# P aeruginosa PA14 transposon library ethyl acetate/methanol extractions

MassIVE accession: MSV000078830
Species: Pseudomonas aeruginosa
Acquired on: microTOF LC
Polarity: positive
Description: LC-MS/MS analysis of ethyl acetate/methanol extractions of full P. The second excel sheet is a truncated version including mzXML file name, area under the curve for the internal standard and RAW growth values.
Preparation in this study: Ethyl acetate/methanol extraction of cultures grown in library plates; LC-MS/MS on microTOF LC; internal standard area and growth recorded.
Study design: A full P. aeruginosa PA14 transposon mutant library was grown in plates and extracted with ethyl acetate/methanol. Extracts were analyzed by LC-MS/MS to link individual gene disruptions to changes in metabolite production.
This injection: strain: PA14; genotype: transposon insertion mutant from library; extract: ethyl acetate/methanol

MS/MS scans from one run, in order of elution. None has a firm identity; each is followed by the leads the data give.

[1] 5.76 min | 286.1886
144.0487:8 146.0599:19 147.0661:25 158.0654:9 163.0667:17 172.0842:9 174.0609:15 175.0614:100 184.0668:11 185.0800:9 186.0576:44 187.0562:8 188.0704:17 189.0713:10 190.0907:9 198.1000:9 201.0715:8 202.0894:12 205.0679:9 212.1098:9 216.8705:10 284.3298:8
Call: Reads as calcium adduct ion (CaC17H28N+). A better scan would help confirm this.

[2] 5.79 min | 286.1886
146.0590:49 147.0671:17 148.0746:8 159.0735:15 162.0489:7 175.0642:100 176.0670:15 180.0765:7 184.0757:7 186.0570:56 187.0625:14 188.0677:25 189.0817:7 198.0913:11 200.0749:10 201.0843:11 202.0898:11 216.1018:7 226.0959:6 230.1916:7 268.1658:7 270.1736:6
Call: Reads as calcium adduct ion (CaC17H28N+). A better scan would help confirm this.

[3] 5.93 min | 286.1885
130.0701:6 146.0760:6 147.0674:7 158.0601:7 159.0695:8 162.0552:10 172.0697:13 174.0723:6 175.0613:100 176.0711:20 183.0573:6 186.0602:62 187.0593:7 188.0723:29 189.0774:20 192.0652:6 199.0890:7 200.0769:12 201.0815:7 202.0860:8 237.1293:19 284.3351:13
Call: Reads as calcium adduct ion (CaC17H28N+). A better scan would help confirm this.

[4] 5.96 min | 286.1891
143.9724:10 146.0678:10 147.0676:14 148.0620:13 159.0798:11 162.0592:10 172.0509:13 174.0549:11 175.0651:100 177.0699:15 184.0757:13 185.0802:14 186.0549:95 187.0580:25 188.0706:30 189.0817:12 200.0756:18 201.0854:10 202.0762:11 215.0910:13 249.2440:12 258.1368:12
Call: Reads as calcium adduct ion (CaC17H28N+). A better scan would help confirm this.

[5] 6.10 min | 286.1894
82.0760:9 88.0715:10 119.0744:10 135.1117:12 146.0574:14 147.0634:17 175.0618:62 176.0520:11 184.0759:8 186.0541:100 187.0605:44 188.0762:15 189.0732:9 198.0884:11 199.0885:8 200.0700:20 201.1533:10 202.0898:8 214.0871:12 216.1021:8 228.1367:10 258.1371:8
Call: Reads as calcium adduct ion (CaC17H28N+). A better scan would help confirm this.

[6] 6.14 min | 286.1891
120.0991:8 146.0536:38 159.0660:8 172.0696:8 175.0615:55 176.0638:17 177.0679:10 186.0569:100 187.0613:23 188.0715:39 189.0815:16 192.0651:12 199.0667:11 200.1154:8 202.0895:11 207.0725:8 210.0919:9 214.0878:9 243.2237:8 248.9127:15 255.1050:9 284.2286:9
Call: Reads as calcium adduct ion (CaC17H28N+). A better scan would help confirm this.

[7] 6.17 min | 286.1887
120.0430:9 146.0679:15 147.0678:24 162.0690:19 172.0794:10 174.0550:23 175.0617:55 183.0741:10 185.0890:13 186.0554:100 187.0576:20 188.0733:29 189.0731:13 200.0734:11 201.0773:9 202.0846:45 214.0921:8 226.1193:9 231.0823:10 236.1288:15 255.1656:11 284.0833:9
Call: Reads as calcium adduct ion (CaC17H28N+). A better scan would help confirm this.

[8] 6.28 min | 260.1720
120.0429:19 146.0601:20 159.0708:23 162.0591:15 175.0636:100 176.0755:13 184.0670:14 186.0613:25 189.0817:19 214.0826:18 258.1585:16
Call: Reads as calcium adduct ion (CaC15H26N+).

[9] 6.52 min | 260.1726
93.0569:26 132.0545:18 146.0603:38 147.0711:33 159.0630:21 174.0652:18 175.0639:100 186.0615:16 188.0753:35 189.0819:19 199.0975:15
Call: Reads as calcium adduct ion (CaC15H26N+). A better scan would help confirm this.

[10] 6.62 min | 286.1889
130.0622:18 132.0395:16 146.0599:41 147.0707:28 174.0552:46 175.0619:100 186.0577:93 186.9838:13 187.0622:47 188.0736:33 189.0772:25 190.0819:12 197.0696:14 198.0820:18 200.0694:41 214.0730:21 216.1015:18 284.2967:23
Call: Reads as calcium adduct ion (CaC17H28N+). A better scan would help confirm this.

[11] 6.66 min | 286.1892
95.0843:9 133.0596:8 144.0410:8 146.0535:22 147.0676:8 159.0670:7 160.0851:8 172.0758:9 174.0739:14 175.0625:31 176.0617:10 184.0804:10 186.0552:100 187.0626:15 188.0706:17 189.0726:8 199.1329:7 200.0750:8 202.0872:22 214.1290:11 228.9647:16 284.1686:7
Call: Reads as calcium adduct ion (CaC17H28N+). A better scan would help confirm this.

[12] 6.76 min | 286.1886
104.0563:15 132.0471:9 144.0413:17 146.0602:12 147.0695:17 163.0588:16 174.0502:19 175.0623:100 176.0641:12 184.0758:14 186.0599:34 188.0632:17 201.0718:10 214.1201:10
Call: Reads as calcium adduct ion (CaC17H28N+). A better scan would help confirm this.

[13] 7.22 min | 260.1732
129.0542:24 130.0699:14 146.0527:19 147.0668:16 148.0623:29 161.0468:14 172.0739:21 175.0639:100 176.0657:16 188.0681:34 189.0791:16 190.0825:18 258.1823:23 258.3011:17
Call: Reads as calcium adduct ion (CaC15H26N+). A better scan would help confirm this.

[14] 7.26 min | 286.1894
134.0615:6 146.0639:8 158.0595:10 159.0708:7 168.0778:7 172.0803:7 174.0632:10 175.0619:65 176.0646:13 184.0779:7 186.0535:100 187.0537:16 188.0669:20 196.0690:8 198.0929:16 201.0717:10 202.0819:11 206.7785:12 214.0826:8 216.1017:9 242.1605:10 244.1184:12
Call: Reads as calcium adduct ion (CaC17H28N+). A better scan would help confirm this.

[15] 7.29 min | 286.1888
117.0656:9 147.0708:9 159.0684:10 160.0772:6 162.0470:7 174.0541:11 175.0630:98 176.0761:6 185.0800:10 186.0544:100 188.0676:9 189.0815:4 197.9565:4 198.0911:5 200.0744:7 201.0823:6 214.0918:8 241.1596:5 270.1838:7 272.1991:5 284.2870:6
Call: Reads as calcium adduct ion (CaC17H28N+). A better scan would help confirm this.

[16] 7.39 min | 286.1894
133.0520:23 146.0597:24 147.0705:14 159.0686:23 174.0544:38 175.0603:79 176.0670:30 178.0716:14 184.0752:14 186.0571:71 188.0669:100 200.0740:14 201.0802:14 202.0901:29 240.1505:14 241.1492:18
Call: Reads as calcium adduct ion (CaC17H28N+).

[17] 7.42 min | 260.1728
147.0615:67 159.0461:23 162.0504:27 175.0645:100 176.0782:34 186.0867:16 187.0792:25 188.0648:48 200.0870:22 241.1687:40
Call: Reads as calcium adduct ion (CaC15H26N+). A better scan would help confirm this.
